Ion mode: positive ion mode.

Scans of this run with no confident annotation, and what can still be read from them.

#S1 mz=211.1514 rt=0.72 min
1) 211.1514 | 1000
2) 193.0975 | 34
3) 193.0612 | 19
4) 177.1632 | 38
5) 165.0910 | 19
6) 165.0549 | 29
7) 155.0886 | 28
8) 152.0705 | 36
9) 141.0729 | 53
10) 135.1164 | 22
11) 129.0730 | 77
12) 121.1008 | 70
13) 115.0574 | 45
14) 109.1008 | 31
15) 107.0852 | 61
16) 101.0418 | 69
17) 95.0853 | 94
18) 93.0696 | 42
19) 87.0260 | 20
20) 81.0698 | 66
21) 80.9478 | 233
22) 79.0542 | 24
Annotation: C13H23S+; most likely C13H22S as [M+H]+. No structure assigned. (p = 0.85).
Fragment ions: 211.1514 precursor; 177.1632 C13H21+ loss of H2S; 155.0886 C9H15S+ loss of C4H8; 141.0729 C8H13S+ loss of C5H10; 135.1164 C10H15+ loss of C3H8S; 129.0730 C7H13S+ loss of C6H10; 115.0574 C6H11S+ loss of C7H12; 109.1008 C8H13+; 107.0852 C8H11+; 101.0418 C5H9S+; 95.0853 C7H11+; 93.0696 C7H9+; 87.0260 C4H7S+; 81.0698 C6H9+; 79.0542 C6H7+

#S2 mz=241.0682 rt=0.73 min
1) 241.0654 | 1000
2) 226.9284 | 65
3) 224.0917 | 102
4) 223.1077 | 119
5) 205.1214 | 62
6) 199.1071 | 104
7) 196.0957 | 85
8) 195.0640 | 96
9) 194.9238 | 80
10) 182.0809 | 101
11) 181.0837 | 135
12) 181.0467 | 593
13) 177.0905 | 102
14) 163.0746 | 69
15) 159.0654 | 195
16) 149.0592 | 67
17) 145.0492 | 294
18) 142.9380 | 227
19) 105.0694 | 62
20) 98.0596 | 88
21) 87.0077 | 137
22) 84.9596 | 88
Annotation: Likely triacetin, CC(=O)OCC(COC(C)=O)OC(C)=O (C9H14O6, [M+Na]+). A better scan would help confirm this. (p = 0.77).
Fragment ions: 241.0654 precursor; 181.0467 C7H10NaO4+ loss of C2H4O2; 159.0654 C7H11O4+ loss of C2H3NaO2; 149.0592 C9H9O2+ loss of H5NaO4; 145.0492 C6H9O4+ (*C(COC(C)=O)OC(C)=O); 105.0694 C8H9+; 87.0077 C3H3O3+
Candidates for C9H14O6 [M+Na]+, with the chance of each: triacetin, CC(=O)OCC(COC(C)=O)OC(C)=O, p=0.77; something else, p=0.23

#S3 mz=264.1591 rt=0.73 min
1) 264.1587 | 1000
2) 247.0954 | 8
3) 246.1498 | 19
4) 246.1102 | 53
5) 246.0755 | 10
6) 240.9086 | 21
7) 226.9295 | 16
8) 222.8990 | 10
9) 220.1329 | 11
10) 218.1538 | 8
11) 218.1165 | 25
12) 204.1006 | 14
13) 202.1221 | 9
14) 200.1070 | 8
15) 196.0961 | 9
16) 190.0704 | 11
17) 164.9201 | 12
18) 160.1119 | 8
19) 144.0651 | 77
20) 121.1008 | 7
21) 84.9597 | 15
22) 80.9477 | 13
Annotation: Tentative composition C15H22NO3+. A better scan would help confirm this.

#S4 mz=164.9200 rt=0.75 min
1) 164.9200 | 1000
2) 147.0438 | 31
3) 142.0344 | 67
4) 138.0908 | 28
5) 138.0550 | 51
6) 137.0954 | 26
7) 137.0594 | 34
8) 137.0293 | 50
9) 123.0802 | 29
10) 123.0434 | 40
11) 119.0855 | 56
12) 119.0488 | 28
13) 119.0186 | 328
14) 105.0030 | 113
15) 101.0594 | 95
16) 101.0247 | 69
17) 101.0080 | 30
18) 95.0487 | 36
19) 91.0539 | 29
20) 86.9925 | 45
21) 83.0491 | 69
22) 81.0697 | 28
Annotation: No annotation.

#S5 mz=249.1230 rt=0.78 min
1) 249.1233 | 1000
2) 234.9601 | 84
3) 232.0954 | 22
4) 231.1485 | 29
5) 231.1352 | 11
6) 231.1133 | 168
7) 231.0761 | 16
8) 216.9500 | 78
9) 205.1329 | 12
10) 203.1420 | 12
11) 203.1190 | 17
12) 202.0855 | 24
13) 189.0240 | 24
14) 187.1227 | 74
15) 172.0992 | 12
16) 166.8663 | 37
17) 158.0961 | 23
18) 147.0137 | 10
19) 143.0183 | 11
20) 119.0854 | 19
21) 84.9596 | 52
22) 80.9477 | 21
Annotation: Ion formula C13H17N2O3+; adduct and structure open.

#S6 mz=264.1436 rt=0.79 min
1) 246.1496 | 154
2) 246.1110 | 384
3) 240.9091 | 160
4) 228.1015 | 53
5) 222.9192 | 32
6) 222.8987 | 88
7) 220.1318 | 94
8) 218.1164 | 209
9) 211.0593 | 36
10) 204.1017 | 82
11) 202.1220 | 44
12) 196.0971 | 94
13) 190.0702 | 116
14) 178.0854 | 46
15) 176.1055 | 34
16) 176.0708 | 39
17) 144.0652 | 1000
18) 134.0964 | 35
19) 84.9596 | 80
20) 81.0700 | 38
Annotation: Reads as inorganic or metal-containing ion. A better scan would help confirm this. (p = 0.78)

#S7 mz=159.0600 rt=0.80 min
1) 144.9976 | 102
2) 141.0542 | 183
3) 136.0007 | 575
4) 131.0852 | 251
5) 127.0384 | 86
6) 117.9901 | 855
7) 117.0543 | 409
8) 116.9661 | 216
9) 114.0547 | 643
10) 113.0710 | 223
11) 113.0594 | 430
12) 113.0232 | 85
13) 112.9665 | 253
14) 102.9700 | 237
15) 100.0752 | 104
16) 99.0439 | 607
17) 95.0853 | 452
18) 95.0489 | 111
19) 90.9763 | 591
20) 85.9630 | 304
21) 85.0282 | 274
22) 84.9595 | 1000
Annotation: Low-mass fragments fit 113.0710 C5H9N2O+, 100.0752 C5H10NO+, 95.0489 C6H7O+.

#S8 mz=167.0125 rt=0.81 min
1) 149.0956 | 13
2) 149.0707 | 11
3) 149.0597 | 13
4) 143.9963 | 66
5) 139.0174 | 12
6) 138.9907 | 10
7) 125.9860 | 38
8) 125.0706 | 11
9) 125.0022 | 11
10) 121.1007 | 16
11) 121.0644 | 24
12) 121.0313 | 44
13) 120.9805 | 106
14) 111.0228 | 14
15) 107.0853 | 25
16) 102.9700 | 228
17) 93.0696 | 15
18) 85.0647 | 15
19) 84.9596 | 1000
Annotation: Reads as inorganic or metal-containing ion. (p = 0.80)

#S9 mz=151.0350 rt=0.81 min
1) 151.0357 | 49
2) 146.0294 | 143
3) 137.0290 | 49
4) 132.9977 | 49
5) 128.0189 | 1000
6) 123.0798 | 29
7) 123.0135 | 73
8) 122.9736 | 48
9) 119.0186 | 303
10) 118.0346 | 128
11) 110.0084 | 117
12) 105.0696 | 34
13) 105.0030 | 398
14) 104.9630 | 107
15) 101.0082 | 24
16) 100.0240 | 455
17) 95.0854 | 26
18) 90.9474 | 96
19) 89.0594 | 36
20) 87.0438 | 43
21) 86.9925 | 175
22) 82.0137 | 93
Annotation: Reads as magnesium adduct ion (MgC5H7N2O2+). (p = 0.83)

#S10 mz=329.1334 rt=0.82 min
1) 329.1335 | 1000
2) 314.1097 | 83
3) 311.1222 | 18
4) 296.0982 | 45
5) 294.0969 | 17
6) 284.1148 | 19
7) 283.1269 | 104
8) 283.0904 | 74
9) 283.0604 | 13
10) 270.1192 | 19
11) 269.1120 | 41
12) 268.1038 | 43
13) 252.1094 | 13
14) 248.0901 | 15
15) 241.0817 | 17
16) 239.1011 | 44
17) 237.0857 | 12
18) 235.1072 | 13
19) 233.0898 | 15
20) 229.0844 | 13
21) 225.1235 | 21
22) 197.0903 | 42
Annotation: Ion formula C14H21N2O7+; adduct and structure open. Class: Carboxylic acids and derivatives. (p = 0.99).
Fragment ions: 329.1335 precursor; 314.1097 C13H18N2O7+•; 311.1222 C14H19N2O6+ loss of H2O; 294.0969 C14H16NO6+ loss of H2O + NH3; 269.1120 C12H17N2O5+ loss of C2H4O2; 268.1038 C12H16N2O5+•; 252.1094 C12H16N2O4+•; 241.0817 C10H13N2O5+ loss of C4H8O2; 239.1011 C11H15N2O4+ loss of C3H6O3; 237.0857 C11H13N2O4+ loss of C3H8O3; 235.1072 C12H15N2O3+ loss of C2H6O4; 225.1235 C11H17N2O3+

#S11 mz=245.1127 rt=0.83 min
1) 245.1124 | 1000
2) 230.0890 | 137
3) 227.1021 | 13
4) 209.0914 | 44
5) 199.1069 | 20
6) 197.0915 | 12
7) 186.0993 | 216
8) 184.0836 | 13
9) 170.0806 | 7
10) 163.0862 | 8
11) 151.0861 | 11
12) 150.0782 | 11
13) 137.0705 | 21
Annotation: Likely Palythine, COC1=C(NCC(=O)O)CC(O)(CO)CC1=N (C10H16N2O5, [M+H]+). Class: Carboxylic acids and derivatives. (p = 0.79).
Fragment ions: 245.1124 precursor; 230.0890 C9H14N2O5+•; 227.1021 C10H15N2O4+ loss of H2O; 209.0914 C10H13N2O3+ loss of 2 H2O; 199.1069 C9H15N2O3+ loss of CH2O2; 197.0915 C9H13N2O3+ loss of CH4O2; 151.0861 C8H11N2O+ loss of C2H6O4; 137.0705 C7H9N2O+
Candidates for C10H16N2O5 [M+H]+, with the chance of each: Palythine, COC1=C(NCC(=O)O)CC(O)(CO)CC1=N, p=0.79; something else, p=0.21

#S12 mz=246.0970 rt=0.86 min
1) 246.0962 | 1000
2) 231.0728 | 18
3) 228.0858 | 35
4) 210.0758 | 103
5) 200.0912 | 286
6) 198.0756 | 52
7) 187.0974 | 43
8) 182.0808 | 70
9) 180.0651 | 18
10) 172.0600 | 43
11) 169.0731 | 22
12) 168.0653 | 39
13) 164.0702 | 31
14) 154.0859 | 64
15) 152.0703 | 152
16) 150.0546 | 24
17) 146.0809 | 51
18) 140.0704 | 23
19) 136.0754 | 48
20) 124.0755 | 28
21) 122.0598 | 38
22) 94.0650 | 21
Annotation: [M+H]+ of C10H15NO6; best candidate, uncertain: Mycosporine glycine, COC1=C(NCC(=O)O)CC(O)(CO)CC1=O. Class: Carboxylic acids and derivatives. (p = 0.53).
Fragment ions: 246.0962 precursor; 228.0858 C10H14NO5+ loss of H2O; 210.0758 C10H12NO4+ loss of 2 H2O; 200.0912 C9H14NO4+ loss of CH2O2; 198.0756 C9H12NO4+ loss of CH4O2; 182.0808 C9H12NO3+ loss of CH2O2 + H2O; 180.0651 C9H10NO3+ loss of CH6O3; 172.0600 C7H10NO4+ loss of C3H6O2; 168.0653 C8H10NO3+ loss of C2H6O3; 164.0702 C9H10NO2+ loss of CH6O4; 154.0859 C8H12NO2+ loss of C2H4O4; 152.0703 C8H10NO2+ loss of C2H6O4; 150.0546 C8H8NO2+ loss of C2H8O4; 146.0809 C6H12NO3+; 140.0704 C7H10NO2+; 136.0754 C8H10NO+; 124.0755 C7H10NO+; 122.0598 C7H8NO+; 94.0650 C6H8N+
Candidates for C10H15NO6 [M+H]+, with the chance of each: Mycosporine glycine, COC1=C(NCC(=O)O)CC(O)(CO)CC1=O, p=0.53; something else, p=0.47

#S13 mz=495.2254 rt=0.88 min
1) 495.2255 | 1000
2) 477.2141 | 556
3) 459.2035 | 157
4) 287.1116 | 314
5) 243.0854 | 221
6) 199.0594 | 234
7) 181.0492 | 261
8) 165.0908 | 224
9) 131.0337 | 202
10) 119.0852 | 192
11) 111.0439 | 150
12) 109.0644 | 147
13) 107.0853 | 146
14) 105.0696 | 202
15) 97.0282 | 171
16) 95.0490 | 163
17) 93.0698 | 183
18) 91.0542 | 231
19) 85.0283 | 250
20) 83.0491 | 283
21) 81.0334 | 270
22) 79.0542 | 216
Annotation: Precursor loses H2O to 477.2141, 2 H2O to 459.2035. Ranked ion formulas (unconfirmed): C22H39O10S+ (score 0.90, explains 100%). Under C22H39O10S+: assigned ions: 477.2141 C22H37O9S+, 459.2035 C22H35O8S+, 287.1116 C13H19O7+, 243.0854 C11H15O6+, 199.0594 C9H11O5+, 181.0492 C9H9O4+, 165.0908 C10H13O2+, 131.0337 C5H7O4+, 119.0852 C9H11+, 111.0439 C6H7O2+, 109.0644 C7H9O+, 107.0853 C8H11+, 105.0696 C8H9+, 97.0282 C5H5O2+, 95.0490 C6H7O+, 93.0698 C7H9+, 91.0542 C7H7+, 85.0283 C4H5O2+, 83.0491 C5H7O+, 81.0334 C5H5O+, 79.0542 C6H7+.

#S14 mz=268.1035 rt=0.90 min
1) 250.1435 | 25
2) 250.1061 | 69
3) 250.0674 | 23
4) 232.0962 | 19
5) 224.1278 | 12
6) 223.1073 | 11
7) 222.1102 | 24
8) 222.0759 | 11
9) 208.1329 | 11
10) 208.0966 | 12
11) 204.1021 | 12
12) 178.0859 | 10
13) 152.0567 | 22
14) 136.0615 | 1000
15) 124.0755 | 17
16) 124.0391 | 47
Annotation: Likely Adenosine, Nc1ncnc2c1ncn2C1OC(CO)C(O)C1O (C10H13N5O4, [M+H]+). (p = 0.79).
Fragment ions: 136.0615 C5H6N5+ protonated adenine; 124.0391 C6H6NO2+
Candidates for C10H13N5O4 [M+H]+, with the chance of each: Adenosine, Nc1ncnc2c1ncn2C1OC(CO)C(O)C1O, p=0.79; something else, p=0.21

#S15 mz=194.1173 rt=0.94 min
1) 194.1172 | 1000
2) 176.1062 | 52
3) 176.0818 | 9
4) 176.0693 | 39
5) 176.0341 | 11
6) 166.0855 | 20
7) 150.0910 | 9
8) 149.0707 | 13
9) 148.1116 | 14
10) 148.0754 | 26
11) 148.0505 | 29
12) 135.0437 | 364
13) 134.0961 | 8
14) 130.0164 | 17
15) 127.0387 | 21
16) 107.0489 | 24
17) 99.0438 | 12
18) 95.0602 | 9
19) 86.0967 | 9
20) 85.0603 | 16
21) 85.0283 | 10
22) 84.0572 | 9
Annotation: C11H16NO2+; most likely C11H15NO2 as [M+H]+. No structure assigned. (p = 0.83).
Fragment ions: 194.1172 precursor; 176.1062 C11H14NO+ loss of H2O; 166.0855 C9H12NO2+ loss of C2H4; 148.0754 C9H10NO+ loss of C2H6O; 135.0437 C8H7O2+ loss of C3H9N; 107.0489 C7H7O+ loss of C4H9NO
Candidates for C11H15NO2 [M+H]+, with the chance of each: 2-phenyl-2-(propylamino)acetic acid, CCCNC(C(=O)O)c1ccccc1, p=0.13; 2-phenyl-2-(trimethylazaniumyl)acetate, C[N+](C)(C)C(C(=O)[O-])c1ccccc1, p=0.07; something else, p=0.80

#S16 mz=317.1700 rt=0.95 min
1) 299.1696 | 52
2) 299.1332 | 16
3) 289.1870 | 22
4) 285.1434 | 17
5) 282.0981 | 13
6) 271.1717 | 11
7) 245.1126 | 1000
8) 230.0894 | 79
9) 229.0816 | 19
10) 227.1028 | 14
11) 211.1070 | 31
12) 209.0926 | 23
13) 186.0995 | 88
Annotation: C14H25N2O6+; most likely C14H24N2O6 as [M+H]+. No structure assigned. Class: Carboxylic acids and derivatives. (p = 0.73).
Fragment ions: 245.1126 C10H17N2O5+ loss of C4H8O

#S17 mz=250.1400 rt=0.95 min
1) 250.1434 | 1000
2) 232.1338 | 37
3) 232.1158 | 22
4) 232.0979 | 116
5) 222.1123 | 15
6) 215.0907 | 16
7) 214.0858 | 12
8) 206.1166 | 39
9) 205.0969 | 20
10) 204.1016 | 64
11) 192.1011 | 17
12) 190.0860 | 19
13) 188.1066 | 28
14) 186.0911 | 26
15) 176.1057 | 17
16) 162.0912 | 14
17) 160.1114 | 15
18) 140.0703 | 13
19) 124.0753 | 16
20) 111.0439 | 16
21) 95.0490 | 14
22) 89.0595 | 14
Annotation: Low-mass fragments fit 140.0703 C7H10NO2+, 124.0753 C7H10NO+, 111.0439 C6H7O2+, 95.0490 C6H7O+, 89.0595 C4H9O2+.

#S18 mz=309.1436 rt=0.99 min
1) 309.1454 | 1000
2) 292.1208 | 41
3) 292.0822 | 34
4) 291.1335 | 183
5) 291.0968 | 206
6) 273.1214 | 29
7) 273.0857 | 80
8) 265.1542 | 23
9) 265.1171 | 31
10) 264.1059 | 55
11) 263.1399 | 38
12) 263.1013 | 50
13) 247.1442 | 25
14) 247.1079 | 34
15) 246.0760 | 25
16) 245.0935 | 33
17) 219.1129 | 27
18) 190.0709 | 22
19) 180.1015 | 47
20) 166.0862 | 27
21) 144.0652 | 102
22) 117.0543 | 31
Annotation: Tentative composition C15H21N2O5+. Possibly formed in the source. (p = 0.88).
Fragment ions: 309.1454 precursor; 291.1335 C15H19N2O4+ loss of H2O; 265.1542 C14H21N2O3+ loss of CO2; 265.1171 C13H17N2O4+ loss of C2H4O; 263.1013 C13H15N2O4+ loss of C2H6O; 247.1442 C14H19N2O2+ loss of CH2O3; 247.1079 C13H15N2O3+ loss of C2H6O2; 246.0760 C13H12NO4+ loss of C2H9NO; 219.1129 C12H15N2O2+ loss of C3H6O3; 190.0709 C7H12NO5+; 180.1015 C10H14NO2+; 166.0862 C9H12NO2+; 144.0652 C6H10NO3+; 117.0543 C5H9O3+

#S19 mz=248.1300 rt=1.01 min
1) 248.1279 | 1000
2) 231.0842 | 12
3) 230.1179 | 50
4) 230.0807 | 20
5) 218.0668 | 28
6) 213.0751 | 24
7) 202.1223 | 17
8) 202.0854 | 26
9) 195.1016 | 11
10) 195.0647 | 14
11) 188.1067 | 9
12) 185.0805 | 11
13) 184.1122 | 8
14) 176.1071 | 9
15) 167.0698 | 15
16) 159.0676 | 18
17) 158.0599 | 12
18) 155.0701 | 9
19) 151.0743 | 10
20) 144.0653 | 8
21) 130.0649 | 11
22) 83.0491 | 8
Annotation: Reads as calcium adduct ion (CaC11H23NONa+). (p = 0.53)

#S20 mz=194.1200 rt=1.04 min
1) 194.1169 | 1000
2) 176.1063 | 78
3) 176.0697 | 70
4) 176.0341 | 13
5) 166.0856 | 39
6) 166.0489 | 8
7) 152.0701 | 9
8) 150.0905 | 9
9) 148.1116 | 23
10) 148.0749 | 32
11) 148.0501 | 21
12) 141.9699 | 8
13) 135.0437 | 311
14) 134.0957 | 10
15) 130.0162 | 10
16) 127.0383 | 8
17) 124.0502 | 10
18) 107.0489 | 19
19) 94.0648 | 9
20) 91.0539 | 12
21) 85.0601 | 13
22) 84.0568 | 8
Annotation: C11H16NO2+; most likely C11H15NO2 as [M+H]+. No structure assigned. (p = 0.81).
Fragment ions: 194.1169 precursor; 176.1063 C11H14NO+ loss of H2O; 166.0856 C9H12NO2+ loss of C2H4; 148.1116 C10H14N+ loss of CH2O2; 148.0749 C9H10NO+ loss of C2H6O; 135.0437 C8H7O2+ loss of C3H9N; 107.0489 C7H7O+ loss of C4H9NO

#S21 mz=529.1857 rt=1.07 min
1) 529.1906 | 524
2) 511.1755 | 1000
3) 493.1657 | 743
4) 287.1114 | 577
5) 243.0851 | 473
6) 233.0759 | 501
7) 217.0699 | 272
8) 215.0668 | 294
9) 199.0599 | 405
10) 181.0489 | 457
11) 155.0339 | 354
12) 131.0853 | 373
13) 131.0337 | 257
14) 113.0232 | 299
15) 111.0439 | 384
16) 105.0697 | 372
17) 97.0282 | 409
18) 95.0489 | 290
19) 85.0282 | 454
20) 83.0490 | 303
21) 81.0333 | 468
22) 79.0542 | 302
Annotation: Precursor loses H2O to 511.1755, 2 H2O to 493.1657. Low-mass fragments fit 155.0339 C7H7O4+, 131.0853 C10H11+, 131.0337 C5H7O4+, 113.0232 C5H5O3+, 111.0439 C6H7O2+, 105.0697 C8H9+, 97.0282 C5H5O2+, 95.0489 C6H7O+, 85.0282 C4H5O2+, 83.0490 C5H7O+, 81.0333 C5H5O+, 79.0542 C6H7+. Ranked ion formulas (unconfirmed): C22H38ClO10S+ (score 0.09, explains 100%).

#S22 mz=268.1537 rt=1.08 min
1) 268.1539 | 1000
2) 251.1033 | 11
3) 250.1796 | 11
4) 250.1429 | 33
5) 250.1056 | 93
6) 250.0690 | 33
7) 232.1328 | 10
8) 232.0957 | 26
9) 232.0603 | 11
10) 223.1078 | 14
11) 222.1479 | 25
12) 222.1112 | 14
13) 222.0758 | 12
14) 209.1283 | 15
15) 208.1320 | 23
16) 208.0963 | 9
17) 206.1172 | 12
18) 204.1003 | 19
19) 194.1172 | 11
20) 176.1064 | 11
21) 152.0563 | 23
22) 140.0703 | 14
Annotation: Ion formula C14H22NO4+; adduct and structure open.
